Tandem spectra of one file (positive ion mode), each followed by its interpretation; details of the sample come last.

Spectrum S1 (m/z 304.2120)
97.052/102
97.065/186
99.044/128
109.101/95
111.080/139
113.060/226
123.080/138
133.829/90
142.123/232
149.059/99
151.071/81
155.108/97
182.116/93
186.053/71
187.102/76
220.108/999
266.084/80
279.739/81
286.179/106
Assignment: Small ions: 109.101 C8H13+. Tentative formulas, best first: C15H30NO5+ (score 0.17, explains 53%). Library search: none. RT = 313 s

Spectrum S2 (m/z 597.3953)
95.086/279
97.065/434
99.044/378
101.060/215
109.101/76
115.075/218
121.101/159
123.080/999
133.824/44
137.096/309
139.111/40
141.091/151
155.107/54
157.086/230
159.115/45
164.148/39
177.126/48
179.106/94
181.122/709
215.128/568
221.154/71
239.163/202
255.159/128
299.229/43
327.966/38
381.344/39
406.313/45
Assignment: Small ions: 121.101 C9H13+, 109.101 C8H13+, 95.086 C7H11+. Tentative formulas, best first: C33H57O9+ (score 0.17, explains 98%); C40H53O4+ (score 0.12, explains 98%). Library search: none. RT = 309 s

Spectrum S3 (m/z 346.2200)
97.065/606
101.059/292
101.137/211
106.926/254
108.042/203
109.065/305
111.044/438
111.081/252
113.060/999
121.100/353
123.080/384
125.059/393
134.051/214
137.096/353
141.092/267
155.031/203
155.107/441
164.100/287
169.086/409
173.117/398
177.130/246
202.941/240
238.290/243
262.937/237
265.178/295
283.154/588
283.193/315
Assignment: Ion formula probably C17H32NO6+. This scan alone may not settle the call. RT = 307 s.
Assigned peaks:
  97.065 = C6H9O+
  101.059 = C5H9O2+
  109.065 = C7H9O+
  111.044 = C6H7O2+
  111.081 = C7H11O+
  113.060 = C6H9O2+
  121.100 = C9H13+
  123.080 = C8H11O+
  125.059 = C7H9O2+
  137.096 = C9H13O+
  141.092 = C8H13O2+
  155.107 = C9H15O2+ (loss of C8H17NO4)
  169.086 = C9H13O3+ (loss of C8H19NO3)
  173.117 = C9H17O3+ (loss of C8H15NO3)
  265.178 = C16H25O3+ (loss of CH7NO3)
  283.154 = C15H23O5+ (loss of C2H9NO)

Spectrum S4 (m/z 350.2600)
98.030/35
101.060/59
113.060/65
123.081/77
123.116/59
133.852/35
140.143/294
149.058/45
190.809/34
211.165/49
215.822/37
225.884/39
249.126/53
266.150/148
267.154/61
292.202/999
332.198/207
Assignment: Small ions: 140.143 C9H18N+, 101.060 C5H9O2+. Formula: undetermined. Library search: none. RT = 324 s

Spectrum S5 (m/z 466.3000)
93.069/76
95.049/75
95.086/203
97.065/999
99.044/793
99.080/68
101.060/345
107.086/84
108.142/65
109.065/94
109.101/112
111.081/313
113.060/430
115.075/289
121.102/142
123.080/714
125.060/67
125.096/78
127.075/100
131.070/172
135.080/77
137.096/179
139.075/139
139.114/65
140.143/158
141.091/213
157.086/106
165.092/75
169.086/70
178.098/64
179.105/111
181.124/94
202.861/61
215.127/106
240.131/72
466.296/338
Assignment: Likely formula C22H40O9 ([M+NH4]+, ion C22H44NO9+). RT = 299 s.
Assigned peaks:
  93.069 = C7H9+
  95.049 = C6H7O+
  95.086 = C7H11+
  97.065 = C6H9O+
  99.044 = C5H7O2+
  99.080 = C6H11O+
  101.060 = C5H9O2+
  107.086 = C8H11+
  109.065 = C7H9O+
  109.101 = C8H13+
  111.081 = C7H11O+
  113.060 = C6H9O2+
  115.075 = C6H11O2+
  121.102 = C9H13+
  123.080 = C8H11O+
  125.060 = C7H9O2+
  125.096 = C8H13O+
  127.075 = C7H11O2+
  131.070 = C6H11O3+
  135.080 = C9H11O+
  137.096 = C9H13O+
  139.075 = C8H11O2+
  141.091 = C8H13O2+
  157.086 = C8H13O3+
  165.092 = C10H13O2+
  169.086 = C9H13O3+
  179.105 = C11H15O2+
  215.127 = C11H19O4+
  466.296 = C22H44NO9+ (precursor)

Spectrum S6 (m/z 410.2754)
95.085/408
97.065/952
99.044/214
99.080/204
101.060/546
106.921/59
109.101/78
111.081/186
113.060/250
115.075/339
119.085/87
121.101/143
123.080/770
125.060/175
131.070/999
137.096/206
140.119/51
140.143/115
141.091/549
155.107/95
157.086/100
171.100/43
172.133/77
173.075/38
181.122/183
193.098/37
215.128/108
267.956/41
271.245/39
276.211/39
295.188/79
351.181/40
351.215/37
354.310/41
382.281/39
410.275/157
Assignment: Likely formula C19H36O8 ([M+NH4]+, ion C19H40NO8+). RT = 305 s.
Assigned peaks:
  95.085 = C7H11+
  97.065 = C6H9O+
  99.044 = C5H7O2+
  99.080 = C6H11O+
  101.060 = C5H9O2+
  109.101 = C8H13+
  111.081 = C7H11O+
  113.060 = C6H9O2+
  115.075 = C6H11O2+
  119.085 = C9H11+
  121.101 = C9H13+
  123.080 = C8H11O+
  125.060 = C7H9O2+
  131.070 = C6H11O3+
  137.096 = C9H13O+
  141.091 = C8H13O2+
  155.107 = C9H15O2+
  157.086 = C8H13O3+
  172.133 = C9H18NO2+
  181.122 = C11H17O2+
  215.128 = C11H19O4+ (loss of C8H21NO4)
  295.188 = C17H27O4+ (loss of C2H13NO4)
  410.275 = C19H40NO8+ (precursor)

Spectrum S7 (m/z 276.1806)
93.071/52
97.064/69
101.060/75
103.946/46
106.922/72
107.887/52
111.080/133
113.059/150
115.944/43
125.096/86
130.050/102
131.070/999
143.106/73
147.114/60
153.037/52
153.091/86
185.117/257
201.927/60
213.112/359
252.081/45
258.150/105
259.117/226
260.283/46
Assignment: Ion formula probably C13H26NO5+. Another ion of the same compound would help confirm this. RT = 306 s.
Assigned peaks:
  93.071 = C7H9+ (loss of C6H17NO5)
  97.064 = C6H9O+ (loss of C7H17NO4)
  101.060 = C5H9O2+ (loss of C8H17NO3)
  111.080 = C7H11O+ (loss of C6H15NO4)
  113.059 = C6H9O2+ (loss of C7H17NO3)
  125.096 = C8H13O+ (loss of C5H13NO4)
  130.050 = C5H8NO3+ (loss of C8H18O2)
  131.070 = C6H11O3+ (loss of C7H15NO2)
  143.106 = C8H15O2+ (loss of C5H11NO3)
  185.117 = C10H17O3+ (loss of C3H9NO2)
  213.112 = C11H17O4+ (loss of C2H9NO)

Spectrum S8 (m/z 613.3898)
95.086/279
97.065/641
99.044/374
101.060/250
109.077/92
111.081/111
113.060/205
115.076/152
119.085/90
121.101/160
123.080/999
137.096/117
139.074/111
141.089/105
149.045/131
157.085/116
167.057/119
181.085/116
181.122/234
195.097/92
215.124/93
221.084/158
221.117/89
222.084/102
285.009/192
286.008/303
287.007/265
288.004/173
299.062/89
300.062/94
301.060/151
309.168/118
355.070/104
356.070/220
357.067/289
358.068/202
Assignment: Small ions: 121.101 C9H13+, 119.085 C9H11+, 111.081 C7H11O+, 109.077 C6H9N2+, 95.086 C7H11+. Formula: undetermined. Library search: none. RT = 312 s

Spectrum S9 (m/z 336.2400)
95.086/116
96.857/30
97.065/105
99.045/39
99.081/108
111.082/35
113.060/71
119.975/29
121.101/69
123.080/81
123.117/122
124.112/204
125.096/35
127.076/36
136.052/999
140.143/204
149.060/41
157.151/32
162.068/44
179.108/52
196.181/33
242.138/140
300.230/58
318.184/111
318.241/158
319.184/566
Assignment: Small ions: 140.143 C9H18N+, 124.112 C8H14N+, 123.117 C9H15+, 121.101 C9H13+, 95.086 C7H11+. Formula: undetermined. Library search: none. RT = 321 s

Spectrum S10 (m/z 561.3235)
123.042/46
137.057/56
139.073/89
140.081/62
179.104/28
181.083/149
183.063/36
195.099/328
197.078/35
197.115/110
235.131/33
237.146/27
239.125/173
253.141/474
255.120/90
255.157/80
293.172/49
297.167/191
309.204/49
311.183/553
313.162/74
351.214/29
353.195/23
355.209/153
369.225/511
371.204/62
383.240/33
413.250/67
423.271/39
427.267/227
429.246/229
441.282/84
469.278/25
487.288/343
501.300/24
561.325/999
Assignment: Ion formula probably C26H50NaO11+. RT = 295 s.
Assigned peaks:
  123.042 = C5H8NaO2+
  137.057 = C6H10NaO2+
  139.073 = C6H12NaO2+
  179.104 = C9H16NaO2+
  181.083 = C8H14NaO3+
  183.063 = C7H12NaO4+
  195.099 = C9H16NaO3+
  197.078 = C8H14NaO4+
  197.115 = C9H18NaO3+
  235.131 = C12H20NaO3+
  237.146 = C12H22NaO3+
  239.125 = C11H20NaO4+
  253.141 = C12H22NaO4+
  255.120 = C11H20NaO5+
  255.157 = C12H24NaO4+
  293.172 = C15H26NaO4+
  297.167 = C14H26NaO5+
  309.204 = C16H30NaO4+
  311.183 = C15H28NaO5+
  313.162 = C14H26NaO6+
  351.214 = C18H32NaO5+
  353.195 = C17H30NaO6+
  355.209 = C17H32NaO6+
  369.225 = C18H34NaO6+ (loss of C8H16O5)
  371.204 = C17H32NaO7+ (loss of C9H18O4)
  383.240 = C19H36NaO6+ (loss of C7H14O5)
  413.250 = C20H38NaO7+ (loss of C6H12O4)
  429.246 = C20H38NaO8+ (loss of C6H12O3)
  501.300 = C24H46NaO9+ (loss of C2H4O2)
  561.325 = C26H50NaO11+ (precursor)

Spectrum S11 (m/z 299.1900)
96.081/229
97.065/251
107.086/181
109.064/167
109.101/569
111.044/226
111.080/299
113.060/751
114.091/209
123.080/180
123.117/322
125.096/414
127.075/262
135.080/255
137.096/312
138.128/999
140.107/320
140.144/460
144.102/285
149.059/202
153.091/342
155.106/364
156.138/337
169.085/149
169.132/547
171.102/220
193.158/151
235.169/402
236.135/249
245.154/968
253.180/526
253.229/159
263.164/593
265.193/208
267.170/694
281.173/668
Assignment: Small ions: 140.144 C9H18N+, 138.128 C9H16N+, 123.117 C9H15+, 109.101 C8H13+, 107.086 C8H11+, 96.081 C6H10N+. Formula: undetermined. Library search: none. RT = 325 s

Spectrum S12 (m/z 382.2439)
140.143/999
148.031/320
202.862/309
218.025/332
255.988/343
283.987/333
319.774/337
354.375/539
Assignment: Ion formula probably C17H36NO8+. Another ion of the same compound would help confirm this. RT = 311 s

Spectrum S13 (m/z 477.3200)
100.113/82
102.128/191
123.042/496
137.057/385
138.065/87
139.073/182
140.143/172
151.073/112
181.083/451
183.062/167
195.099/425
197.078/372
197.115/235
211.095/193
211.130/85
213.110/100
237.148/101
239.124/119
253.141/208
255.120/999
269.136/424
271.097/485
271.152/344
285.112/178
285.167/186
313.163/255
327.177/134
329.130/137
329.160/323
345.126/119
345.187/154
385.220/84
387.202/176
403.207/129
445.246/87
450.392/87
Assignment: Ion formula probably C28H45O6+. This scan alone may not settle the call. Much of the strong signal is not assigned to this ion. RT = 302 s

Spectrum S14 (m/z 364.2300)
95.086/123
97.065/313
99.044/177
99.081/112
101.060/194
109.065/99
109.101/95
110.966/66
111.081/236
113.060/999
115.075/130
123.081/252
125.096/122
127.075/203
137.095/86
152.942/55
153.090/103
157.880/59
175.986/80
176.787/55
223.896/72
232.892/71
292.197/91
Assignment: Likely formula C17H30O7 ([M+NH4]+, ion C17H34NO7+). RT = 311 s.
Assigned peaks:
  95.086 = C7H11+
  97.065 = C6H9O+
  99.044 = C5H7O2+
  99.081 = C6H11O+
  101.060 = C5H9O2+
  109.065 = C7H9O+
  109.101 = C8H13+
  111.081 = C7H11O+
  113.060 = C6H9O2+
  115.075 = C6H11O2+
  123.081 = C8H11O+
  125.096 = C8H13O+
  127.075 = C7H11O2+
  137.095 = C9H13O+
  153.090 = C9H13O2+

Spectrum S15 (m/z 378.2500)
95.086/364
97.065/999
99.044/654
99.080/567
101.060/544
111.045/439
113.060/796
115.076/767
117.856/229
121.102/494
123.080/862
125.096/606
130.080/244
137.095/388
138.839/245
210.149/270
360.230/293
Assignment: Small ions: 121.102 C9H13+, 111.045 C6H7O2+, 95.086 C7H11+. Tentative formulas, best first: C18H36NO7+ (score 0.10, explains 79%). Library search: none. RT = 325 s

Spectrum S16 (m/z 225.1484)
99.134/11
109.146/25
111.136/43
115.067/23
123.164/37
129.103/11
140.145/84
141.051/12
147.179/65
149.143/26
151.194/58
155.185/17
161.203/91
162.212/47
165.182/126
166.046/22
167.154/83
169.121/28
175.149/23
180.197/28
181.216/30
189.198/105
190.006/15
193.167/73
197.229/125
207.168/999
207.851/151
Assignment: Ion formula probably C13H21O3+. Another ion of the same compound would help confirm this. Much of the strong signal is not assigned to this ion. RT = 323 s

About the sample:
Sample origin: Homo sapiens
MS platform: LTQ Orbitrap Velos
This injection: treatment: icMERS-CoV infection; material: primary human airway epithelial cells; method: lipidomics LC-MS/MS positive mode, HSS T3 column, LTQ Orbitrap Velos; time: 48 h
Study: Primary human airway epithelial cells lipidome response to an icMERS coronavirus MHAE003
